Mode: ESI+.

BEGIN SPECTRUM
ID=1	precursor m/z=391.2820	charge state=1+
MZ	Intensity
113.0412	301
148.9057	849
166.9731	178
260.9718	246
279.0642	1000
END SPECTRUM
Ion formula probably C24H39O4+. A better scan would help confirm this. Much of the strong signal is not assigned to this ion. RT = 0.0 min

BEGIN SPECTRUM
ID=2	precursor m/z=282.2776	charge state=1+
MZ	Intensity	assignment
95.0855	104	C7H11+
97.1011	145	C7H13+
100.0756	69	C5H10NO+
109.1010	96	C8H13+
111.0803	60	C7H11O+
111.1167	110	C8H15+
114.0912	123	C6H12NO+
121.1010	88	C9H13+
123.1166	59	C9H15+
125.0958	54	C8H13O+
128.1068	97	C7H14NO+
135.1166	133	C10H15+
139.1114	57	C9H15O+
142.1224	67	C8H16NO+
149.1323	120	C11H17+
156.1381	48	C9H18NO+
163.1478	80
170.1536	47	C10H20NO+
177.1635	53
247.2416	368	C18H31+
265.2521	321	C18H33O+
282.2787	1000	C18H36NO+ precursor
END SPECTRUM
A weak lead: FA 18:1 amide, C18H35NO, [M+H]+. (p = 0.50). RT = 0.0 min

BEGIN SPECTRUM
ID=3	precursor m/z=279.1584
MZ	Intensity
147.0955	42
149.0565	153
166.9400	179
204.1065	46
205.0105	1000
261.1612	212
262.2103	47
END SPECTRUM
Composition C16H23O4+; not identified further. A better scan would help confirm this. Much of the strong signal is not assigned to this ion. RT = 0.4 min

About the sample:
Organism: Mus musculus
Instrument: LTQ Orbitrap Velos
Study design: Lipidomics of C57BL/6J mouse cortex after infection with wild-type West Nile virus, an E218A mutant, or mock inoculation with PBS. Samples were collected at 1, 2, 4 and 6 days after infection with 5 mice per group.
This injection: time: 4 days; treatment: West Nile virus E218A mutant; material: brain cortex; strain: C57BL/6J; method: LC-MS/MS lipidomics, positive mode, C18 150 mm; extract: MPLEx chloroform/methanol, lipid phase
Project: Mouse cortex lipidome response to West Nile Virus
Tags: omics, lipidomics, WNV
Accession: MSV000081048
